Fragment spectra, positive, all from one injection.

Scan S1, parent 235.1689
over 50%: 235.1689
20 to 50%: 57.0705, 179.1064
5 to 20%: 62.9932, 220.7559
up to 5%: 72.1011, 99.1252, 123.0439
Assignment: Likely 3,5-Ditert-butyl-4-hydroxybenzaldehyde, CC(C)(C)c1cc(C=O)cc(C(C)(C)C)c1O (C15H22O2, [M+H]+). tR 268 s.
Peak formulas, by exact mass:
57.0705 C4H9+ from *C(C)(C)C
123.0439 C7H7O2+ (C8H16 lost)
179.1064 C11H15O2+ from *c1cc(C=O)cc(C(C)(C)C)c1O
235.1689 precursor
Candidates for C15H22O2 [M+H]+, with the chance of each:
3,5-Ditert-butyl-4-hydroxybenzaldehyde, CC(C)(C)c1cc(C=O)cc(C(C)(C)C)c1O: 0.86
3,5-Di-tert-butylsalicylaldehyde, CC(C)(C)c1cc(C=O)c(O)c(C(C)(C)C)c1: 0.06
not listed: 0.08

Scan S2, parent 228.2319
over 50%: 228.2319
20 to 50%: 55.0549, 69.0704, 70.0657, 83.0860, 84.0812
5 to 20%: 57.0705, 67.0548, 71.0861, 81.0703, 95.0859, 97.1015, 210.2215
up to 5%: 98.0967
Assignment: Ion C14H30NO+, likely [M+H]+ of C14H29NO; structure open. tR 270 s.
Peak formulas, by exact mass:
55.0549 C4H7+ (C10H23NO lost)
57.0705 C4H9+ (C10H21NO lost)
67.0548 C5H7+ (C9H23NO lost)
69.0704 C5H9+ (C9H21NO lost)
70.0657 C4H8N+ (C10H22O lost)
71.0861 C5H11+ (C9H19NO lost)
81.0703 C6H9+ (C8H21NO lost)
83.0860 C6H11+ (C8H19NO lost)
84.0812 C5H10N+ (C9H20O lost)
95.0859 C7H11+ (C7H19NO lost)
97.1015 C7H13+ (C7H17NO lost)
98.0967 C6H12N+ (C8H18O lost)
210.2215 C14H28N+ (H2O lost)
228.2319 precursor

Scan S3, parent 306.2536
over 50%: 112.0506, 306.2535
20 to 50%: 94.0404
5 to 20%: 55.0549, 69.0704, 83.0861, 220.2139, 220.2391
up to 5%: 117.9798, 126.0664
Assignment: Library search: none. Formula candidates: C18H32N3O+, score 0.78. The first would be C18H31N3O as [M+H]+. If C18H32N3O+: fragments: 112.0506 C4H6N3O+, 94.0404 C4H4N3+, 83.0861 C6H11+, 69.0704 C5H9+, 55.0549 C4H7+. tR 271 s.

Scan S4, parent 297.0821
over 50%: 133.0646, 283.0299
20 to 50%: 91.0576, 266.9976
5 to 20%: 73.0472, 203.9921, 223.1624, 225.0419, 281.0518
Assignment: Reads as metal adduct ion. tR 271 s.

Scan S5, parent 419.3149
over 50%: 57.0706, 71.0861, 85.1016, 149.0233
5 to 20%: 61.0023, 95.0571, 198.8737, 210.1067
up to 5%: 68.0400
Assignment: Ion C26H43O4+, likely [M+H]+ of C26H42O4; structure open. Class: Benzene and substituted derivatives. tR 272 s.
Peak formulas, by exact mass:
57.0706 C4H9+
71.0861 C5H11+
85.1016 C6H13+
149.0233 C8H5O3+
Candidates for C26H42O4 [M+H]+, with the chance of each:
Diisononyl phthalate, CC(C)CCCCCCOC(=O)c1ccccc1C(=O)OCCCCCCC(C)C: 0.30
Bis(3,5,5-trimethylhexyl) phthalate, CC(CCOC(=O)c1ccccc1C(=O)OCCC(C)CC(C)(C)C)CC(C)(C)C: 0.05
bis(2,4-dimethylheptyl) benzene-1,2-dicarboxylate, CCCC(C)CC(C)COC(=O)c1ccccc1C(=O)OCC(C)CC(C)CCC: 0.03
not listed: 0.62

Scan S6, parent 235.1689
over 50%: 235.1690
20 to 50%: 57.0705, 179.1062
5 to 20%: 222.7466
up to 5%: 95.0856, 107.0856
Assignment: Likely 3,5-Ditert-butyl-4-hydroxybenzaldehyde, CC(C)(C)c1cc(C=O)cc(C(C)(C)C)c1O (C15H22O2, [M+H]+). tR 273 s.
Peak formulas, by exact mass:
57.0705 C4H9+ from *C(C)(C)C
95.0856 C7H11+ (C8H12O2 lost)
107.0856 C8H11+ (C7H12O2 lost)
179.1062 C11H15O2+ from *c1cc(C=O)cc(C(C)(C)C)c1O
235.1690 precursor
Candidates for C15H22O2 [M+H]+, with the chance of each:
3,5-Ditert-butyl-4-hydroxybenzaldehyde, CC(C)(C)c1cc(C=O)cc(C(C)(C)C)c1O: 0.87
3,5-Di-tert-butylsalicylaldehyde, CC(C)(C)c1cc(C=O)c(O)c(C(C)(C)C)c1: 0.06
not listed: 0.07

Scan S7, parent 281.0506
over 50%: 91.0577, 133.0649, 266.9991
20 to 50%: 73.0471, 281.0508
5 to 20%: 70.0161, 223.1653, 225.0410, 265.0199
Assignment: Reads as siloxane background ion. tR 277 s.

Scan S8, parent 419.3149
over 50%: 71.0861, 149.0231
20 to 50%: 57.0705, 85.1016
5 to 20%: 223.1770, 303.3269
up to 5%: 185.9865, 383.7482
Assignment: Ion C26H43O4+, likely [M+H]+ of C26H42O4; structure open. Class: Benzene and substituted derivatives. tR 277 s.
Peak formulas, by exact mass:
57.0705 C4H9+
71.0861 C5H11+
85.1016 C6H13+
149.0231 C8H5O3+
Candidates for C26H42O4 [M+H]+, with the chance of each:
Diisononyl phthalate, CC(C)CCCCCCOC(=O)c1ccccc1C(=O)OCCCCCCC(C)C: 0.30
Bis(3,5,5-trimethylhexyl) phthalate, CC(CCOC(=O)c1ccccc1C(=O)OCCC(C)CC(C)(C)C)CC(C)(C)C: 0.05
bis(2,4-dimethylheptyl) benzene-1,2-dicarboxylate, CCCC(C)CC(C)COC(=O)c1ccccc1C(=O)OCC(C)CC(C)CCC: 0.03
not listed: 0.62

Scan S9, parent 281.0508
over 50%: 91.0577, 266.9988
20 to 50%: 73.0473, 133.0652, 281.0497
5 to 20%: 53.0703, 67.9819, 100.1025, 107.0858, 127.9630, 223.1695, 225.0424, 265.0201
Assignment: Reads as siloxane background ion. tR 282 s.

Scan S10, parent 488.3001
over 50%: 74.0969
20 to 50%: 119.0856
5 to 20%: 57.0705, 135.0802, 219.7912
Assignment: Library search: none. Formula candidates: C28H42NO6+, score 0.62. If C28H42NO6+: assigned ions: 135.0802 C9H11O+, 119.0856 C9H11+, 74.0969 C4H12N+, 57.0705 C4H9+. tR 283 s.

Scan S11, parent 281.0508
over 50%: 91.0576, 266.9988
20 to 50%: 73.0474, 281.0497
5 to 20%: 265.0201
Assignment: Reads as siloxane background ion. tR 287 s.

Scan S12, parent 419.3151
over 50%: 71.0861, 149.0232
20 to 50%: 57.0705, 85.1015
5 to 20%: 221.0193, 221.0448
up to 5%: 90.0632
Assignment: Ion C26H43O4+, likely [M+H]+ of C26H42O4; structure open. tR 288 s.
Peak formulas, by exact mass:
57.0705 C4H9+
71.0861 C5H11+
85.1015 C6H13+
149.0232 C8H5O3+
Candidates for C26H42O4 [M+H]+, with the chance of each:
Diisononyl phthalate, CC(C)CCCCCCOC(=O)c1ccccc1C(=O)OCCCCCCC(C)C: 0.30
Bis(3,5,5-trimethylhexyl) phthalate, CC(CCOC(=O)c1ccccc1C(=O)OCCC(C)CC(C)(C)C)CC(C)(C)C: 0.05
bis(2,4-dimethylheptyl) benzene-1,2-dicarboxylate, CCCC(C)CC(C)COC(=O)c1ccccc1C(=O)OCC(C)CC(C)CCC: 0.03
not listed: 0.62

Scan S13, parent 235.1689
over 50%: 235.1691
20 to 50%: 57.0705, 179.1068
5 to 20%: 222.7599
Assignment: Tentatively 3,5-Ditert-butyl-4-hydroxybenzaldehyde, CC(C)(C)c1cc(C=O)cc(C(C)(C)C)c1O or a related isomer (C15H22O2, [M+H]+). tR 292 s.
Peak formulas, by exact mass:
57.0705 C4H9+ (C11H14O2 lost)
179.1068 C11H15O2+ (C4H8 lost)
235.1691 precursor
Candidates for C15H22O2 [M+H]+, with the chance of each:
3,5-Ditert-butyl-4-hydroxybenzaldehyde, CC(C)(C)c1cc(C=O)cc(C(C)(C)C)c1O: 0.49
3,5-Di-tert-butylsalicylaldehyde, CC(C)(C)c1cc(C=O)c(O)c(C(C)(C)C)c1: 0.16
not listed: 0.35

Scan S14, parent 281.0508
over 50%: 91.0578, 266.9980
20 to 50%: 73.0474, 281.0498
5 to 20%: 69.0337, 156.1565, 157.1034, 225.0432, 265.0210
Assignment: Reads as siloxane background ion. tR 293 s.

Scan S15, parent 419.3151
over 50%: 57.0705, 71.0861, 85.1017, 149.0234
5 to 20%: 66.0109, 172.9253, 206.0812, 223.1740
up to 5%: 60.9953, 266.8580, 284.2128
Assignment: Ion C26H43O4+, likely [M+H]+ of C26H42O4; structure open. Class: Benzene and substituted derivatives. tR 293 s.
Peak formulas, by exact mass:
57.0705 C4H9+
71.0861 C5H11+
85.1017 C6H13+
149.0234 C8H5O3+
Candidates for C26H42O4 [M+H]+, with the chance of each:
Diisononyl phthalate, CC(C)CCCCCCOC(=O)c1ccccc1C(=O)OCCCCCCC(C)C: 0.30
Bis(3,5,5-trimethylhexyl) phthalate, CC(CCOC(=O)c1ccccc1C(=O)OCCC(C)CC(C)(C)C)CC(C)(C)C: 0.05
bis(2,4-dimethylheptyl) benzene-1,2-dicarboxylate, CCCC(C)CC(C)COC(=O)c1ccccc1C(=O)OCC(C)CC(C)CCC: 0.03
not listed: 0.62

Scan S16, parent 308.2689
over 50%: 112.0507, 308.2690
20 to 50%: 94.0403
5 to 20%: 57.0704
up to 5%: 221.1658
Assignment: Ion C18H34N3O+, likely [M+H]+ of C18H33N3O; structure open. tR 295 s.
Peak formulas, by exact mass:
57.0704 C4H9+
94.0403 C4H4N3+
112.0507 C4H6N3O+ (C14H28 lost)
308.2690 precursor
Candidates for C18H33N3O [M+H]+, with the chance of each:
CCCCCCCCCCCCCCn1ccnc1C=NO (in silico): 0.15
not listed: 0.85

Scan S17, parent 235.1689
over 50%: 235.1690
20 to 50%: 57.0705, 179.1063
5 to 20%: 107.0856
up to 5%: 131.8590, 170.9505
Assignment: Likely 3,5-Ditert-butyl-4-hydroxybenzaldehyde, CC(C)(C)c1cc(C=O)cc(C(C)(C)C)c1O (C15H22O2, [M+H]+). tR 297 s.
Peak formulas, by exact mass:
57.0705 C4H9+ from *C(C)(C)C
107.0856 C8H11+ (C7H12O2 lost)
179.1063 C11H15O2+ from *c1cc(C=O)cc(C(C)(C)C)c1O
235.1690 precursor
Candidates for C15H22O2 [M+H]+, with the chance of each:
3,5-Ditert-butyl-4-hydroxybenzaldehyde, CC(C)(C)c1cc(C=O)cc(C(C)(C)C)c1O: 0.87
3,5-Di-tert-butylsalicylaldehyde, CC(C)(C)c1cc(C=O)c(O)c(C(C)(C)C)c1: 0.06
not listed: 0.07

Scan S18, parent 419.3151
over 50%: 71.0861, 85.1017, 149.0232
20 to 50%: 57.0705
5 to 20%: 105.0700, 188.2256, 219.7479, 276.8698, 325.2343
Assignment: Ion C26H43O4+, likely [M+H]+ of C26H42O4; structure open. tR 298 s.
Peak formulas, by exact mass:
57.0705 C4H9+
71.0861 C5H11+
85.1017 C6H13+
105.0700 C8H9+
149.0232 C8H5O3+
Candidates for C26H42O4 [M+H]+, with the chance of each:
Diisononyl phthalate, CC(C)CCCCCCOC(=O)c1ccccc1C(=O)OCCCCCCC(C)C: 0.30
Bis(3,5,5-trimethylhexyl) phthalate, CC(CCOC(=O)c1ccccc1C(=O)OCCC(C)CC(C)(C)C)CC(C)(C)C: 0.05
bis(2,4-dimethylheptyl) benzene-1,2-dicarboxylate, CCCC(C)CC(C)COC(=O)c1ccccc1C(=O)OCC(C)CC(C)CCC: 0.03
not listed: 0.62

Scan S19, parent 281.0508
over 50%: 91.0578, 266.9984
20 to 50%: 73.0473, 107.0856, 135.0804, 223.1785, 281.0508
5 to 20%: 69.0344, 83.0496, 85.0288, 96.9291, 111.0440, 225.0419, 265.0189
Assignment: Reads as siloxane background ion. tR 299 s.

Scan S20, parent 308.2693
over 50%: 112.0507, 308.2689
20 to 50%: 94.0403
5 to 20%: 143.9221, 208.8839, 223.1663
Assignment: Ion C18H34N3O+, likely [M+H]+ of C18H33N3O; structure open. tR 300 s.
Peak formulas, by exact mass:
94.0403 C4H4N3+
112.0507 C4H6N3O+ (C14H28 lost)
308.2689 precursor
Candidates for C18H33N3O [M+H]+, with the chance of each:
5-(7-methyltridecan-7-yloxy)pyrimidin-2-amine, CCCCCCC(C)(CCCCCC)Oc1cnc(N)nc1: 0.14
5-(6-methyltridecan-6-yloxy)pyrimidin-2-amine, CCCCCCCC(C)(CCCCC)Oc1cnc(N)nc1: 0.06
4-amino-1-(7-methyltridecan-7-yl)pyrimidin-2-one, CCCCCCC(C)(CCCCCC)n1ccc(N)nc1=O: 0.04
not listed: 0.76

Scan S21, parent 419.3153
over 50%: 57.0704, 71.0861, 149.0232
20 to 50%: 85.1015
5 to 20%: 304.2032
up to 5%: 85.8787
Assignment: Ion C26H43O4+, likely [M+H]+ of C26H42O4; structure open. Class: Benzene and substituted derivatives. tR 304 s.
Peak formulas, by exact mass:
57.0704 C4H9+
71.0861 C5H11+
85.1015 C6H13+
149.0232 C8H5O3+
Candidates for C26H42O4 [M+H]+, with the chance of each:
Diisononyl phthalate, CC(C)CCCCCCOC(=O)c1ccccc1C(=O)OCCCCCCC(C)C: 0.30
Bis(3,5,5-trimethylhexyl) phthalate, CC(CCOC(=O)c1ccccc1C(=O)OCCC(C)CC(C)(C)C)CC(C)(C)C: 0.05
bis(2,4-dimethylheptyl) benzene-1,2-dicarboxylate, CCCC(C)CC(C)COC(=O)c1ccccc1C(=O)OCC(C)CC(C)CCC: 0.03
not listed: 0.62

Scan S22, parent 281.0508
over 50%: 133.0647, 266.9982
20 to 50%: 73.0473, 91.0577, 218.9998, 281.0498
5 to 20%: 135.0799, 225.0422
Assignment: Reads as siloxane background ion. tR 304 s.

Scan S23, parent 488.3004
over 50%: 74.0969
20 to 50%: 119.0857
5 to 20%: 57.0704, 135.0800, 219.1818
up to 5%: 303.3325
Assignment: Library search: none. Formula: undetermined. Small ions: 119.0857 C9H11+, 74.0969 C4H12N+, 57.0704 C4H9+. tR 307 s.

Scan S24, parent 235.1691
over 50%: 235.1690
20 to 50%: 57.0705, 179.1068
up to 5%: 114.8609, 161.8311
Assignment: Tentatively 3,5-Ditert-butyl-4-hydroxybenzaldehyde, CC(C)(C)c1cc(C=O)cc(C(C)(C)C)c1O or a related isomer (C15H22O2, [M+H]+). tR 308 s.
Peak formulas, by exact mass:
57.0705 C4H9+ (C11H14O2 lost)
179.1068 C11H15O2+ (C4H8 lost)
235.1690 precursor
Candidates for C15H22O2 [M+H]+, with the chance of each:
3,5-Ditert-butyl-4-hydroxybenzaldehyde, CC(C)(C)c1cc(C=O)cc(C(C)(C)C)c1O: 0.24
3,5-Di-tert-butylsalicylaldehyde, CC(C)(C)c1cc(C=O)c(O)c(C(C)(C)C)c1: 0.11
2-methylpropyl 4-tert-butylbenzoate, CC(C)COC(=O)c1ccc(C(C)(C)C)cc1: 0.04
not listed: 0.61

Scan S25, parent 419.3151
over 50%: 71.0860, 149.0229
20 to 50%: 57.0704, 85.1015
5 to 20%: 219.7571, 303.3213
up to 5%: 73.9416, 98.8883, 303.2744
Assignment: Ion C26H43O4+, likely [M+H]+ of C26H42O4; structure open. Class: Benzene and substituted derivatives. tR 309 s.
Peak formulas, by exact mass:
57.0704 C4H9+
71.0860 C5H11+
85.1015 C6H13+
149.0229 C8H5O3+
Candidates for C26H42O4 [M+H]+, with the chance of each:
Diisononyl phthalate, CC(C)CCCCCCOC(=O)c1ccccc1C(=O)OCCCCCCC(C)C: 0.30
Bis(3,5,5-trimethylhexyl) phthalate, CC(CCOC(=O)c1ccccc1C(=O)OCCC(C)CC(C)(C)C)CC(C)(C)C: 0.05
bis(2,4-dimethylheptyl) benzene-1,2-dicarboxylate, CCCC(C)CC(C)COC(=O)c1ccccc1C(=O)OCC(C)CC(C)CCC: 0.03
not listed: 0.62

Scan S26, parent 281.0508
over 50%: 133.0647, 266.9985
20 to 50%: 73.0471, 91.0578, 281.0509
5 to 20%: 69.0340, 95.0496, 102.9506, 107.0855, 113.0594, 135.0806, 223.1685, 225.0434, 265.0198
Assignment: Reads as siloxane background ion. tR 310 s.

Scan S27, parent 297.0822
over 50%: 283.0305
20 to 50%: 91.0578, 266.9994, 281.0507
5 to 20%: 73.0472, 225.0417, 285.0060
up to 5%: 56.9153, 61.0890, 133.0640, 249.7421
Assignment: Reads as iron adduct ion (FeC10H25O4S+). tR 310 s.

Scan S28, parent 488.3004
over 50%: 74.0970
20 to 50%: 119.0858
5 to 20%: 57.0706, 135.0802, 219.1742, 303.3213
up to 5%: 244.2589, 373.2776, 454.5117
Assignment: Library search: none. Formula candidates: C28H42NO6+, score 0.83. If C28H42NO6+: fragment formulas: 219.1742 C15H23O+, 135.0802 C9H11O+, 119.0858 C9H11+, 74.0970 C4H12N+, 57.0706 C4H9+. tR 312 s.

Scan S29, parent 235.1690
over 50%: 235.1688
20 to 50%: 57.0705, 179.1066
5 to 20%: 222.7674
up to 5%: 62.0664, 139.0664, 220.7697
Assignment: Tentatively 3,5-Ditert-butyl-4-hydroxybenzaldehyde, CC(C)(C)c1cc(C=O)cc(C(C)(C)C)c1O (C15H22O2, [M+H]+). tR 313 s.
Peak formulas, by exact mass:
57.0705 C4H9+ (C11H14O2 lost)
179.1066 C11H15O2+ (C4H8 lost)
235.1688 precursor
Candidates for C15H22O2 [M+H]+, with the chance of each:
3,5-Ditert-butyl-4-hydroxybenzaldehyde, CC(C)(C)c1cc(C=O)cc(C(C)(C)C)c1O: 0.53
3,5-Di-tert-butylsalicylaldehyde, CC(C)(C)c1cc(C=O)c(O)c(C(C)(C)C)c1: 0.08
not listed: 0.39

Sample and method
Species: Pseudomonas donghuensis
MS platform: Q Exactive HF
Sample metadata: strain: SVBP6; genotype: wild type
Study: Pseudomonas donghuensis - fungistatic metabolite - Kinetic profile
